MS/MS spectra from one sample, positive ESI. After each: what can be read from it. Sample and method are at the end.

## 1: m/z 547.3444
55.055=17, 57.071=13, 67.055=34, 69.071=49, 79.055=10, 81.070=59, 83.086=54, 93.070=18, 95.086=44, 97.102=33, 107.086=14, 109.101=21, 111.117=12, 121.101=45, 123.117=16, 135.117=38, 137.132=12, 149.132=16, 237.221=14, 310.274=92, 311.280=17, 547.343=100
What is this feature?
Fragments with one fitting formula: 149.132 C11H17+, 137.132 C10H17+, 135.117 C10H15+, 123.117 C9H15+, 121.101 C9H13+, 111.117 C8H15+, 109.101 C8H13+, 107.086 C8H11+, 97.102 C7H13+, 95.086 C7H11+, 93.070 C7H9+, 83.086 C6H11+, 81.070 C6H9+, 79.055 C6H7+, 69.071 C5H9+, 67.055 C5H7+. Retention time: 55.8 min.

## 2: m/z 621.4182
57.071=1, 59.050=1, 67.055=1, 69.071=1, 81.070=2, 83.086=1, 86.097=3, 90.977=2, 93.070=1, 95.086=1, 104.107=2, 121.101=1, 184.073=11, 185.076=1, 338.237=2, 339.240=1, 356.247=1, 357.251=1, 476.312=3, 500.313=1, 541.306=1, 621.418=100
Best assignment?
Fragments with one fitting formula: 121.101 C9H13+, 104.107 C5H14NO+, 95.086 C7H11+, 93.070 C7H9+, 86.097 C5H12N+, 83.086 C6H11+, 81.070 C6H9+, 69.071 C5H9+, 67.055 C5H7+, 59.050 C3H7O+. Possible markers: 104.107 (choline). Retention time: 55.7 min.

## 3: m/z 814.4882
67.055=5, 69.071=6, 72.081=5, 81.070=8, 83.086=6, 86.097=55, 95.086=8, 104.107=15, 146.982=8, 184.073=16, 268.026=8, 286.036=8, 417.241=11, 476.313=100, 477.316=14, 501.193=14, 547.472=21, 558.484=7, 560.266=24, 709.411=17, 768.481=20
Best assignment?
Fragments with one fitting formula: 104.107 C5H14NO+, 95.086 C7H11+, 86.097 C5H12N+, 83.086 C6H11+, 81.070 C6H9+, 72.081 C4H10N+, 69.071 C5H9+, 67.055 C5H7+. Possible markers: 104.107 (choline). Retention time: 55.8 min.

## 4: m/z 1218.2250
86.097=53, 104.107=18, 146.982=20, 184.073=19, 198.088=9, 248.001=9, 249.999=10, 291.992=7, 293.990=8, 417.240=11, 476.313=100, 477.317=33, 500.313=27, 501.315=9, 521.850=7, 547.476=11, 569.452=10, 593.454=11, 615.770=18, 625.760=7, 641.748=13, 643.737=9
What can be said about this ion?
Fragments with one fitting formula: 104.107 C5H14NO+, 86.097 C5H12N+. Possible markers: 104.107 (choline). Retention time: 55.6 min.

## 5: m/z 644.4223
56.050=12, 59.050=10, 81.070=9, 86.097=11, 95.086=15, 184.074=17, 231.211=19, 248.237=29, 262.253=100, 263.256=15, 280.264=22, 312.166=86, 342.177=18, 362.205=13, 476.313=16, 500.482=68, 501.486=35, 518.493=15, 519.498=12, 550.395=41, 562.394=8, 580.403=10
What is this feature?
Fragments with one fitting formula: 95.086 C7H11+, 86.097 C5H12N+, 81.070 C6H9+. Retention time: 55.8 min.

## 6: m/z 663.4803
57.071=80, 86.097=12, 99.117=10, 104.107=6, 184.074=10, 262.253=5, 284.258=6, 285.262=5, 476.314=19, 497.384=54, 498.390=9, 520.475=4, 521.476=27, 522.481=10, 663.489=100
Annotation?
Fragments with one fitting formula: 104.107 C5H14NO+, 99.117 C7H15+, 86.097 C5H12N+. Retention time: 55.7 min.

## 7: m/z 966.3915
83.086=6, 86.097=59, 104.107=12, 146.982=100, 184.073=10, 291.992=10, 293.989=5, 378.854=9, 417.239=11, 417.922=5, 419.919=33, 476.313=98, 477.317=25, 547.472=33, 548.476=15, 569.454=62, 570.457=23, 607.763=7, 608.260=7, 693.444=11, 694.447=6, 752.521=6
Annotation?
Fragments with one fitting formula: 104.107 C5H14NO+, 86.097 C5H12N+, 83.086 C6H11+. Retention time: 55.8 min.

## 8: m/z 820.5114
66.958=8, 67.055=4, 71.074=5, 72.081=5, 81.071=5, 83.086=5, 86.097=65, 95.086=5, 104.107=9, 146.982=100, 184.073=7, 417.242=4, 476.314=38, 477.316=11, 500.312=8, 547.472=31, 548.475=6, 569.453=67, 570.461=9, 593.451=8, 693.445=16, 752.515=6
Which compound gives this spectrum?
Fragments with one fitting formula: 104.107 C5H14NO+, 95.086 C7H11+, 86.097 C5H12N+, 81.071 C6H9+, 72.081 C4H10N+. Retention time: 55.7 min.

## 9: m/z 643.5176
57.071=9 "C4H9+", 67.055=7 "C5H7+", 69.071=5 "C5H9+", 81.070=12 "C6H9+", 83.086=4 "C6H11+", 86.097=7 "C5H12N+", 95.086=12 "C7H11+", 109.102=6 "C8H13+", 121.101=4 "C9H13+", 184.073=11 "C5H15NO4P+", 231.211=5 "C17H27+", 248.237=6 "C17H30N+", 256.264=6 "C16H34NO+", 262.253=65, 263.257=5, 280.263=19 "C18H34NO+", 312.166=19, 476.312=7, 500.483=100 "C34H62NO+", 501.485=14, 518.493=21 "C34H64NO2+", 550.396=12
Best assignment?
Tentatively CCCCCCCCCC=CCCC=CC(O)C(COP(=O)(O)CCN)NC(=O)CCCCCCCCCCCCCCC or a related isomer (C36H71N2O5P, [M+H]+). Class: Sphingolipids. (p = 0.52). Retention time: 55.7 min.
Chance of each structure for C36H71N2O5P [M+H]+: CCCCCCCCCC=CCCC=CC(O)C(COP(=O)(O)CCN)NC(=O)CCCCCCCCCCCCCCC (0.37) | something else (0.63)

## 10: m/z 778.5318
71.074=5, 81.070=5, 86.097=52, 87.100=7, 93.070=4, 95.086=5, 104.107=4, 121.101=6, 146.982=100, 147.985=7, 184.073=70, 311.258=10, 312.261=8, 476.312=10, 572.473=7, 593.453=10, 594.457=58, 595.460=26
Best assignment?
Fragments with one fitting formula: 121.101 C9H13+, 95.086 C7H11+, 86.097 C5H12N+. Retention time: 55.7 min.

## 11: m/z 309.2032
57.034=4 "C3H5O+", 59.050=67 "C3H7O+", 111.042=5 "C4H8NaO2+", 111.117=4 "C8H15+", 117.091=10 "C6H13O2+", 221.151=8, 294.835=5, 307.135=5, 309.203=100 "C16H30NaO4+ precursor"
Annotation?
Tentatively 2,2,4-Trimethyl-1,3-pentadienol diisobutyrate, CC(C)C(=O)OCC(C)(C)C(OC(=O)C(C)C)C(C)C or a related isomer (C16H30O4, [M+Na]+). (p = 0.61). Retention time: 55.9 min.
Chance of each structure for C16H30O4 [M+Na]+: 2,2,4-Trimethyl-1,3-pentadienol diisobutyrate, CC(C)C(=O)OCC(C)(C)C(OC(=O)C(C)C)C(C)C (0.30) | something else (0.70)

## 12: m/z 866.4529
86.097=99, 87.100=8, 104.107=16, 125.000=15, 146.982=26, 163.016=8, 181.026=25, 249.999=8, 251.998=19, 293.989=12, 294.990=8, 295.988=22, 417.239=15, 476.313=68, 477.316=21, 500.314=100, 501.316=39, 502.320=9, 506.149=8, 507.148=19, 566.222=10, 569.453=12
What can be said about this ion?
Fragments with one fitting formula: 104.107 C5H14NO+, 86.097 C5H12N+. Possible markers: 104.107 (choline). Retention time: 55.7 min.

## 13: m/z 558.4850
57.034=1 "C3H5O+", 59.050=34 "C3H7O+", 86.097=6 "C5H12N+", 104.107=7 "C5H14NO+", 115.076=1 "C6H11O2+", 117.091=12 "C6H13O2+", 175.133=1 "C9H19O3+", 184.073=1, 319.142=2, 476.313=3, 502.210=2, 558.485=100 "C34H65NNaO3+ precursor"
Identity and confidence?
A weak lead: Cer 34:2;O2, C34H65NO3, [M+Na]+. Another ion of the same compound would help confirm this. (p = 0.53). Retention time: 55.6 min.

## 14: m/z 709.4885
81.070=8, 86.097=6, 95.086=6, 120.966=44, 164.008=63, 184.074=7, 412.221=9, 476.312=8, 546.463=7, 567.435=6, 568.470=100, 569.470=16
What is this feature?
Ion formula C37H71N2NaO7P+; adduct and structure open. Retention time: 55.7 min.

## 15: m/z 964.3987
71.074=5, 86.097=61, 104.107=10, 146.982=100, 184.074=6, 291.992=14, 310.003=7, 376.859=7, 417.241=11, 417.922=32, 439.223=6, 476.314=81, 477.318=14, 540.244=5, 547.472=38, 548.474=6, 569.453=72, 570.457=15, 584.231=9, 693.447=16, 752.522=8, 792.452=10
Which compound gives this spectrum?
Fragments with one fitting formula: 104.107 C5H14NO+, 86.097 C5H12N+. Retention time: 55.7 min.

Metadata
Organism or sample type: Bathymodiolus brooksi
Acquired on: Q Exactive
Preparation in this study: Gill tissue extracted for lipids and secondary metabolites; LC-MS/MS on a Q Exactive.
Material: gill tissue
Project: Bathymodiolus comp
Keywords: metabolomics
